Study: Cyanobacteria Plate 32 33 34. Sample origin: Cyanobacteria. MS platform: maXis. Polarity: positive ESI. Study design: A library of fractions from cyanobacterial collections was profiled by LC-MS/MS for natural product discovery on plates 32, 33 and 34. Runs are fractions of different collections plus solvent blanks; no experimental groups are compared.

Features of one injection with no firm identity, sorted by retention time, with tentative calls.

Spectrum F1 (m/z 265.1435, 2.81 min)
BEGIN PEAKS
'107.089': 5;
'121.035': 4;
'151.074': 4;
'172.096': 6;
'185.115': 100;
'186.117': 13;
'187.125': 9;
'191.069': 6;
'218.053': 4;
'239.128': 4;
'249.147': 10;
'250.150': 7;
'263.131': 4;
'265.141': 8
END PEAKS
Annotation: Ion formula probably C15H21O4+. The call may need more than this one scan. Much of the strong signal is not assigned to this ion.

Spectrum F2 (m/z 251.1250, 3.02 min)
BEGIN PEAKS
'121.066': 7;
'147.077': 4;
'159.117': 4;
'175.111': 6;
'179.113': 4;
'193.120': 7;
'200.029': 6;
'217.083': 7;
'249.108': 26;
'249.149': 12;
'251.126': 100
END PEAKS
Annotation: C12H20NaO4+; most likely C12H20O4 as [M+Na]+. No structure assigned.

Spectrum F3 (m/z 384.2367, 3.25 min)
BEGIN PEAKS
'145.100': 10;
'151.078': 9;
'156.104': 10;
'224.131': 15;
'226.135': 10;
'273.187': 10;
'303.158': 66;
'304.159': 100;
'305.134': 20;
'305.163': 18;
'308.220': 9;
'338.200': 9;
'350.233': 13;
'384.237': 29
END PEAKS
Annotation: Unassigned.

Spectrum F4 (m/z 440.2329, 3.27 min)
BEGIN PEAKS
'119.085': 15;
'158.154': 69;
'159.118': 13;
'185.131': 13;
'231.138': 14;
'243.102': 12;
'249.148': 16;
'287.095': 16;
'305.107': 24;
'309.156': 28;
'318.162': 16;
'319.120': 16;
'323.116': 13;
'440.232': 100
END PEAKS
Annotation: By mass alone: 158.154 C9H20NO+, 119.085 C9H11+.

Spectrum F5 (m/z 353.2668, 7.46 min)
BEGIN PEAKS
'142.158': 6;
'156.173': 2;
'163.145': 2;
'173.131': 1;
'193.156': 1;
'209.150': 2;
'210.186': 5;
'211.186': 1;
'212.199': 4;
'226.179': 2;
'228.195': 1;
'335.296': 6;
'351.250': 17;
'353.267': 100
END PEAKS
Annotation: By mass alone: 142.158 C9H20N+.

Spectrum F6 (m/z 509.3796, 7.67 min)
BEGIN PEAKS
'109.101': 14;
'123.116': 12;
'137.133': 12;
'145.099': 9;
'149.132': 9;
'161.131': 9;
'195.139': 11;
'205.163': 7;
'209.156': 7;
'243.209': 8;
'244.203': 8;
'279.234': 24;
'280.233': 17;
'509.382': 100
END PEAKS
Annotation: By mass alone: 149.132 C11H17+, 137.133 C10H17+, 123.116 C9H15+, 109.101 C8H13+.

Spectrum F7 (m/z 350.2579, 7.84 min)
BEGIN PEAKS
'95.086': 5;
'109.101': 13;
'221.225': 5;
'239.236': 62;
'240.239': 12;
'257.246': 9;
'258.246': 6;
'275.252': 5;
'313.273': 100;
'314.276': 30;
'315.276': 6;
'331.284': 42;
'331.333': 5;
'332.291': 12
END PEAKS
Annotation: By mass alone: 109.101 C8H13+, 95.086 C7H11+.

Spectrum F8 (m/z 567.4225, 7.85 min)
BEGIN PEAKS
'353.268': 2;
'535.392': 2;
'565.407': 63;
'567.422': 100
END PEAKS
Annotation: Ion formula probably C31H60NaO7+.

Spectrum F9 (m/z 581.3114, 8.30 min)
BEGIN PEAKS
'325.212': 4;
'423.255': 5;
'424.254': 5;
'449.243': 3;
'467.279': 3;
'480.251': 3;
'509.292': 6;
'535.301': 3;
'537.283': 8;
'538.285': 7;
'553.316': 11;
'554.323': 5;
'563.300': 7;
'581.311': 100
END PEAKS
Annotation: Losses from the precursor: H2O to 563.300, CO to 553.316.

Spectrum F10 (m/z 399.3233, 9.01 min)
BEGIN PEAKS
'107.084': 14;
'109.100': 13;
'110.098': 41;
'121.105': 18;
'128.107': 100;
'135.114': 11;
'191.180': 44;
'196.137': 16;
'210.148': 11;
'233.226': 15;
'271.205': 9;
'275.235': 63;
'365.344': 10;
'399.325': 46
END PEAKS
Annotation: Ion formula probably C27H43O2+. This scan alone may not settle the call. Much of the strong signal is not assigned to this ion.

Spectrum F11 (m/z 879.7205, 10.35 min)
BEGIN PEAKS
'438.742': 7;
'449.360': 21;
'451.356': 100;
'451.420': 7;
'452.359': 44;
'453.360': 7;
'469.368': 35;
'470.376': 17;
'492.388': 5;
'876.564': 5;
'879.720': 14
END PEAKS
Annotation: Ion formula probably C58H96NaO4+. Class: Steroids and steroid derivatives.
Annotated peaks: 469.368 = C31H49O3+ | 470.376 = C31H50O3+• | 879.720 = precursor

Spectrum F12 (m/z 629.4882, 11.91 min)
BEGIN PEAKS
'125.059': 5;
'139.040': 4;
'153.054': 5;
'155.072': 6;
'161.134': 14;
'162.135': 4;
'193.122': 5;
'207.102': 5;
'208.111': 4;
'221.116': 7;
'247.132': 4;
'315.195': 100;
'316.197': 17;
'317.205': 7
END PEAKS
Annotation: Tentative formulas, best first: C38H65N2O5+, score 0.25.
